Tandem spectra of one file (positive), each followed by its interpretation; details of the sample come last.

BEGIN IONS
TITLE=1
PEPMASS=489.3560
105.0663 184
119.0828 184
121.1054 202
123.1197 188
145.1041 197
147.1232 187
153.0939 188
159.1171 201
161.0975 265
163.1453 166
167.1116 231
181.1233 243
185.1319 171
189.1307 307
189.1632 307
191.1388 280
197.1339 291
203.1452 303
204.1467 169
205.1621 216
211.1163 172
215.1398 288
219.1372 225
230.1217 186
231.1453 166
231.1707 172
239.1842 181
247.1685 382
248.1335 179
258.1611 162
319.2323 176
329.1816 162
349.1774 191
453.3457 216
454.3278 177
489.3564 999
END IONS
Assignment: The ion is C30H49O5+. Much of the strong signal is not assigned to this ion. Observed at 247 s.

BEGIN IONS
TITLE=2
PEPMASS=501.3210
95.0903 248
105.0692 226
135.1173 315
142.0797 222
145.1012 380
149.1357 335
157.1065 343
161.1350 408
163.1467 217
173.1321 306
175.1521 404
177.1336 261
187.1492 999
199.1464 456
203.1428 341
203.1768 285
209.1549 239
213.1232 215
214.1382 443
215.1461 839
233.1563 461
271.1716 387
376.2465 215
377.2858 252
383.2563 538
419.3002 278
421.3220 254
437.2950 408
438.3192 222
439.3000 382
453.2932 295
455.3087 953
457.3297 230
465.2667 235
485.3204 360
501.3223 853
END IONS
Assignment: Ion formula probably C30H45O6+. Much of the strong signal is not assigned to this ion. Observed at 276 s.

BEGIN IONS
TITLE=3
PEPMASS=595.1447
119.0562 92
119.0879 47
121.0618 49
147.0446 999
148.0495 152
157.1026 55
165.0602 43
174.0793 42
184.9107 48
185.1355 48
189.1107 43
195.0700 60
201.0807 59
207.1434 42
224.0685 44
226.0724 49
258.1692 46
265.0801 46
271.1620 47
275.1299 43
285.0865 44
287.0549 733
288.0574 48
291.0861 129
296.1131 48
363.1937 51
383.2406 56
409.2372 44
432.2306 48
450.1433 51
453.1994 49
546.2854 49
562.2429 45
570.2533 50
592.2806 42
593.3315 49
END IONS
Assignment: C30H27O13+; most likely C30H26O13 as [M+H]+. No structure assigned. Class: Flavonoids. Observed at 234 s.
Assigned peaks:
147.0446 C9H7O2+
157.1026 C12H13+
275.1299 C16H19O4+
287.0549 C15H11O6+
291.0861 C15H15O6+

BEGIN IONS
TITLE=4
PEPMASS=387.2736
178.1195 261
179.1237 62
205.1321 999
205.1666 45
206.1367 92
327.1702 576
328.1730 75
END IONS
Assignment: Ion formula probably C20H36N4NaO2+. This scan alone may not settle the call. Observed at 211 s.
Assigned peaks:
178.1195 C9H17NNaO+

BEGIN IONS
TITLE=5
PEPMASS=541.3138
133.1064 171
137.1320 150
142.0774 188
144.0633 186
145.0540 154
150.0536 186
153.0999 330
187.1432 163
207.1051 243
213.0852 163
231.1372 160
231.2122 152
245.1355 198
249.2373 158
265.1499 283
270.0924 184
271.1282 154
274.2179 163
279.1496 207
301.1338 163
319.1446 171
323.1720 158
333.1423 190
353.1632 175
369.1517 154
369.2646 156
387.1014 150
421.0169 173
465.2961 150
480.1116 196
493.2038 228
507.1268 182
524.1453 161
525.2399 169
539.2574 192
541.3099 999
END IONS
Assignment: Ion formula probably C30H46NaO7+. Another ion of the same compound would help confirm this. Much of the strong signal is not assigned to this ion. Observed at 247 s.

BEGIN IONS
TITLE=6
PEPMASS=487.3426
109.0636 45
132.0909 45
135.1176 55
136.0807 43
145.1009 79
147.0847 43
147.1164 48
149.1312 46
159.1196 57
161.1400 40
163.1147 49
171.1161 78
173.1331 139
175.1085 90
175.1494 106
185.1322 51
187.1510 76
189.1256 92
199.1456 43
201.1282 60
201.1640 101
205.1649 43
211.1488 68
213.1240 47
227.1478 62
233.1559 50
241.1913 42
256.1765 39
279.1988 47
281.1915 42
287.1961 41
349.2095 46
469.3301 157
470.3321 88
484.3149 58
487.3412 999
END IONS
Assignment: The ion is C30H47O5+. Observed at 257 s.

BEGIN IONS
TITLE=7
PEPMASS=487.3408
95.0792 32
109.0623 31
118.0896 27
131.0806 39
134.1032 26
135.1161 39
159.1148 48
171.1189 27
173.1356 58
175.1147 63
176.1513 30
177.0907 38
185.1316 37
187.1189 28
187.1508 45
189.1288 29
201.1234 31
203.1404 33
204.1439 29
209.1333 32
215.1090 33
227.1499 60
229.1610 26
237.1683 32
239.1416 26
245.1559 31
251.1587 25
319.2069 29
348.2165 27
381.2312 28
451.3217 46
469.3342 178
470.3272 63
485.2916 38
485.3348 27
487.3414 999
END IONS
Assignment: The ion is C30H47O5+. Observed at 255 s.

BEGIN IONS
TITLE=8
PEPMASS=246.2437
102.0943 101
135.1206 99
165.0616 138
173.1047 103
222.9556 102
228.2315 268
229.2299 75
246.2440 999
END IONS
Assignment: Ion formula probably C14H32NO2+. Observed at 257 s.

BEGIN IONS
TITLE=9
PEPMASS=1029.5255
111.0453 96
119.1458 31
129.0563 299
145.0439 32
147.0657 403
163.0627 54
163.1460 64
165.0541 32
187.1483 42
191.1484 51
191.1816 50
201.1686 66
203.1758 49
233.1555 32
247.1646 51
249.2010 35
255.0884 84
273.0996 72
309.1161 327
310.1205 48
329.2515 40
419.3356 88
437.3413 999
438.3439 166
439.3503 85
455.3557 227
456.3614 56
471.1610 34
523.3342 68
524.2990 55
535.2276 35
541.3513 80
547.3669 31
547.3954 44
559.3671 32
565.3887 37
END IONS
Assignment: C51H81O21+; most likely C51H80O21 as [M+H]+. No structure assigned. Class: Prenol lipids. Observed at 283 s.
Assigned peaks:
111.0453 C6H7O2+
147.0657 C6H11O4+
187.1483 C14H19+
255.0884 C12H15O6+
309.1161 C12H21O9+
419.3356 C23H47O6+
437.3413 C30H45O2+
455.3557 C30H47O3+

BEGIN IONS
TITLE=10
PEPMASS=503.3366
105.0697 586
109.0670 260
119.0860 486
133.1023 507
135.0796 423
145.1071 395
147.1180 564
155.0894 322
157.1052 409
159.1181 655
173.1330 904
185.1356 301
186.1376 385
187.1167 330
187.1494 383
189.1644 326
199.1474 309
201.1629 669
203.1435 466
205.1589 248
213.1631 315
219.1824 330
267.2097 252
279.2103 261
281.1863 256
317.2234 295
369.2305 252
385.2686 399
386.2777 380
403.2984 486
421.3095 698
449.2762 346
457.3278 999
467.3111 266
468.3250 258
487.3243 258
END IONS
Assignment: The ion is C30H47O6+. Observed at 227 s.
Assigned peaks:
105.0697 C8H9+
119.0860 C9H11+
133.1023 C10H13+
135.0796 C9H11O+
147.1180 C11H15+
159.1181 C12H15+
173.1330 C13H17+
187.1494 C14H19+
189.1644 C14H21+
199.1474 C15H19+
201.1629 C15H21+
203.1435 C14H19O+
205.1589 C14H21O+
213.1631 C16H21+
267.2097 C20H27+
279.2103 C21H27+
369.2305 C20H33O6+ loss of C10H14
403.2984 C29H39O+ loss of CH8O5
421.3095 C29H41O2+ loss of CH6O4
468.3250 C30H44O4+•

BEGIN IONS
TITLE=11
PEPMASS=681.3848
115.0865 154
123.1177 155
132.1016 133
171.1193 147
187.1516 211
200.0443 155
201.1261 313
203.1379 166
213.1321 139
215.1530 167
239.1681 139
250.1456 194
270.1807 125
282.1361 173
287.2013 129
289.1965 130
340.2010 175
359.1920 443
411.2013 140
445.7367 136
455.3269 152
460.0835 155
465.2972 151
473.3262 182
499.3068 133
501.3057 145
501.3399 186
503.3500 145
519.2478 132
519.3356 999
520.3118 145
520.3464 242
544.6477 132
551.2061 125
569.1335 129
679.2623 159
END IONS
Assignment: Ion formula probably C36H57O12+. This scan alone may not settle the call. Observed at 216 s.

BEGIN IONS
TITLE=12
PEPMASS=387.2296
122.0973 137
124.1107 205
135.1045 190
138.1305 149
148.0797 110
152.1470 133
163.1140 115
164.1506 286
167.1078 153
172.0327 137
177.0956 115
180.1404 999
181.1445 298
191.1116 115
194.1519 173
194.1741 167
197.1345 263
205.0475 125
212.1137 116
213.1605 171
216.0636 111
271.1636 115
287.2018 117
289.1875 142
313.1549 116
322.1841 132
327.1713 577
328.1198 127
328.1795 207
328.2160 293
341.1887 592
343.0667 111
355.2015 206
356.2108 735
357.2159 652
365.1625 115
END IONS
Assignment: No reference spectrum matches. No confident formula. Precursor loses C2H6O to 341.1887. Fragments with one fitting formula: 122.0973 C8H12N+. Observed at 229 s.

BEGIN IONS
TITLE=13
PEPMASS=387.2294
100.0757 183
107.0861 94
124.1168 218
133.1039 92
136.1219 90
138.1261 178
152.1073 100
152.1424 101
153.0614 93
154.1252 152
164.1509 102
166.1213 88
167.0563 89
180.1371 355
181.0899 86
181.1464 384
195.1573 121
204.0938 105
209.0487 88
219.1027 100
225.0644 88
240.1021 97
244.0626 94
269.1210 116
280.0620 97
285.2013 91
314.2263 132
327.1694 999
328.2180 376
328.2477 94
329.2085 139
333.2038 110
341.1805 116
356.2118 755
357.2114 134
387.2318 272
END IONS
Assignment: Ion formula probably C22H31N2O4+. Observed at 230 s.
Assigned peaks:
100.0757 C5H10NO+
107.0861 C8H11+
152.1073 C9H14NO+
152.1424 C10H18N+
180.1371 C11H18NO+
204.0938 C16H12+•
219.1027 C13H15O3+ loss of C9H16N2O
240.1021 C15H14NO2+ loss of C7H17NO2
269.1210 C20H15N+•
314.2263 C21H30O2+•
327.1694 C19H23N2O3+ loss of C3H8O
333.2038 C20H29O4+ loss of C2H2N2
356.2118 C21H28N2O3+•
387.2318 precursor

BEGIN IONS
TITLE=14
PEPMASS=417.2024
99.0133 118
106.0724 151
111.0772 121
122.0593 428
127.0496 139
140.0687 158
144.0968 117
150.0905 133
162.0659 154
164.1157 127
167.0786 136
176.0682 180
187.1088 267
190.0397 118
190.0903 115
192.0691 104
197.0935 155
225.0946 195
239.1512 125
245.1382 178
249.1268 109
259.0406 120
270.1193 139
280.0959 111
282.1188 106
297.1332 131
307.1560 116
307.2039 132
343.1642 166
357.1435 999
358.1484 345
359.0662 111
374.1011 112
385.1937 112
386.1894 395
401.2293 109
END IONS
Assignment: C22H29N2O6+; most likely C22H28N2O6 as [M+H]+. No structure assigned. This scan alone may not settle the call. Observed at 223 s.
Possible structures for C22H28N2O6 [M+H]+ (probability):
CCC1NC2CC3(C(=O)N(OC)c4cc(OC)ccc43)C3OCC2C1C3OC(C)=O (in silico): 0.11
not listed: 0.89
Assigned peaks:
122.0593 C7H8NO+
127.0496 C5H7N2O2+
150.0905 C9H12NO+
187.1088 C8H15N2O3+
192.0691 C13H8N2+•
197.0935 C9H13N2O3+
239.1512 C13H21NO3+•
245.1382 C12H21O5+ loss of C10H8N2O
249.1268 C18H17O+ loss of C4H12N2O5
270.1193 C12H18N2O5+•
280.0959 C14H16O6+•
297.1332 C15H21O6+ loss of C7H8N2
307.1560 C17H23O5+ loss of C5H6N2O
343.1642 C19H23N2O4+ loss of C3H6O2
357.1435 C19H21N2O5+ loss of C3H8O

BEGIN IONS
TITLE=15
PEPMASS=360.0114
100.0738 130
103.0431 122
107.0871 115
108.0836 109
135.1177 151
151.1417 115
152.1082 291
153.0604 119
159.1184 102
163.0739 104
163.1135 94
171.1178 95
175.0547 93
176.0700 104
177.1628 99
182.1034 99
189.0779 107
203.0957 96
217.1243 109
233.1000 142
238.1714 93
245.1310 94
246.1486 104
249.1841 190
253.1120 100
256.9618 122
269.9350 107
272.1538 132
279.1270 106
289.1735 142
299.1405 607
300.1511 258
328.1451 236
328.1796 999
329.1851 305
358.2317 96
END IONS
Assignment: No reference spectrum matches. No confident formula. Fragments with one fitting formula: 152.1082 C9H14NO+, 135.1177 C10H15+. Observed at 224 s.

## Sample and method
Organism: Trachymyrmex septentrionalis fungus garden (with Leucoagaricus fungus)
Acquired on: maXis
Sample metadata: extract: dichloromethane-methanol 2:1; material: fungus garden; method: UPLC C18 reversed phase, maXis Q-TOF, ESI positive; latitude and longitude as deposited: 34.68 N, 78.60 W; health: healthy; setting: North Carolina (colony collection site)
Study: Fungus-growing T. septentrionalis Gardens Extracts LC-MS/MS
Keywords: Trachymyrmex septentrionalis
